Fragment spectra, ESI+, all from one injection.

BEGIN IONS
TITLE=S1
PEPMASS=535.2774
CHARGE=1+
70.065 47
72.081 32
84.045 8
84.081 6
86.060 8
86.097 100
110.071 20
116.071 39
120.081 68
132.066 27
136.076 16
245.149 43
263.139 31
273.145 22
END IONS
Small ions: 136.076 C8H10NO+, 132.066 C5H10NO3+, 120.081 C8H10N+, 116.071 C5H10NO2+, 110.071 C5H8N3+, 86.097 C5H12N+, 86.060 C4H8NO+, 84.081 C5H10N+, 84.045 C4H6NO+, 72.081 C4H10N+, 70.065 C4H8N+. Commonly read as 136.076 (tyrosine immonium), 120.081 (phenylalanine immonium), 110.071 (histidine immonium), though other structures fit. Observed at 194 s.

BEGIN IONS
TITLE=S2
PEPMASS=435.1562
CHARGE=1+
70.065 1 C4H8N+
72.081 2 C4H10N+
86.097 4 C5H12N+
100.076 1 C5H10NO+
120.081 1 C8H10N+
146.081 2 C6H12NO3+
259.165 1 C12H23N2O4+
301.119 1
305.093 11 C13H18N2NaO3S+
306.095 1
333.089 2 C14H18N2NaO4S+
361.083 3 C15H18N2NaO5S+ (loss of C4H10O)
417.146 5 C19H26N2NaO5S+ (loss of H2O)
435.156 100 precursor
END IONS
Ion C19H28N2NaO6S+, likely [M+Na]+ of C19H28N2O6S; structure open. Confidence 0.89. Observed at 192 s.
Candidates for C19H28N2O6S [M+Na]+, with the chance of each: CC(C)(CO)C(O)C(=O)NCCC(=O)NCCSC(=O)C(O)c1ccccc1 (in silico) 0.17 | CC(C)(CO)C(O)C(=O)NCCC(=O)NCCSC(=O)Cc1ccc(O)cc1 (in silico) 0.05 | not listed 0.78

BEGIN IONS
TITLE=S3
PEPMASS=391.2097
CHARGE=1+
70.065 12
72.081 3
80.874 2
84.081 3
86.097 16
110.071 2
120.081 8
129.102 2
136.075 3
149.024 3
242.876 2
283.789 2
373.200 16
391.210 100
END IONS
Losses from the precursor: H2O to 373.200. Small ions: 120.081 C8H10N+, 110.071 C5H8N3+, 86.097 C5H12N+, 84.081 C5H10N+, 72.081 C4H10N+, 70.065 C4H8N+. Commonly read as 120.081 (phenylalanine immonium), 86.097 (leucine or isoleucine immonium), 84.081 (lysine or pipecolate immonium), though other structures fit. Ranked ion formulas (unconfirmed): C21H28N4NaO2+ (score 0.12, explains 82%). Observed at 191 s.

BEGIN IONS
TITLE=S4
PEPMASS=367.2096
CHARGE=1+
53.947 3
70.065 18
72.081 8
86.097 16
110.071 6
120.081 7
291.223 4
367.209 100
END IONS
Small ions: 120.081 C8H10N+, 110.071 C5H8N3+, 86.097 C5H12N+, 72.081 C4H10N+, 70.065 C4H8N+. Commonly read as 120.081 (phenylalanine immonium), 110.071 (histidine immonium), 86.097 (leucine or isoleucine immonium), though other structures fit. Observed at 194 s.

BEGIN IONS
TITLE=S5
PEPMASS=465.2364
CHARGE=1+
70.065 5 C4H8N+
72.081 8 C4H10N+
84.044 2 C4H6NO+
84.081 2 C5H10N+
86.097 16 C5H12N+
110.071 5
120.081 5 C8H10N+
136.076 1 C8H10NO+
143.118 1 C7H15N2O+
156.076 2
159.113 1 C7H15N2O2+
253.153 3 C11H22N2NaO3+
352.222 4
465.237 100 precursor
END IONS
Ion C25H34N2NaO5+, likely [M+Na]+ of C25H34N2O5; structure open. Another ion of the same compound would help confirm this. Confidence 0.74. Observed at 195 s.

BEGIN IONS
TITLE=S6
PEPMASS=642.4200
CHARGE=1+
70.065 30 C4H8N+
72.081 34 C4H10N+
86.097 100 C5H12N+
120.081 17 C8H10N+
136.076 13 C8H10NO+
143.118 23 C7H15N2O+
171.113 16 C8H15N2O2+
185.165 10 C10H21N2O+
213.160 10 C11H21N2O2+
228.136 20
242.150 20 C11H20N3O3+
313.223 10 C15H29N4O3+
341.219 10
355.235 13 C17H31N4O4+
END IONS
Ion C30H56N7O8+, likely [M+H]+ of C30H55N7O8; structure open. Confidence 0.81. Observed at 195 s.

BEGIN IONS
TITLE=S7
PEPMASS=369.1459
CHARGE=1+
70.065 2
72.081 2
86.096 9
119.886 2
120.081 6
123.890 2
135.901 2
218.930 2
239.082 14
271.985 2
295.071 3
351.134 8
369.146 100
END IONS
Small ions: 120.081 C8H10N+, 86.096 C5H12N+, 72.081 C4H10N+, 70.065 C4H8N+. Commonly read as 120.081 (phenylalanine immonium), 86.096 (leucine or isoleucine immonium), though other structures fit. Ranked ion formulas (unconfirmed): C20H21N2O5+ (score 0.28, explains 72%). Observed at 190 s.

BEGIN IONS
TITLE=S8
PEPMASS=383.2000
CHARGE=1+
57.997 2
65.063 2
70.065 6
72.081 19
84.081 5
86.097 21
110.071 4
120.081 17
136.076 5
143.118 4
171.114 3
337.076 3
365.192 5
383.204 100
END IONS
Small ions: 143.118 C7H15N2O+, 120.081 C8H10N+, 86.097 C5H12N+, 84.081 C5H10N+, 72.081 C4H10N+, 70.065 C4H8N+. Commonly read as 120.081 (phenylalanine immonium), 86.097 (leucine or isoleucine immonium), 84.081 (lysine or pipecolate immonium), though other structures fit. Observed at 192 s.

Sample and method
Sample origin: Mus musculus
Acquired on: Q Exactive
Sample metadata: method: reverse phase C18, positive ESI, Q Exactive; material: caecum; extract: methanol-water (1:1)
Title: ABX 3D Mouse Plates 1-16
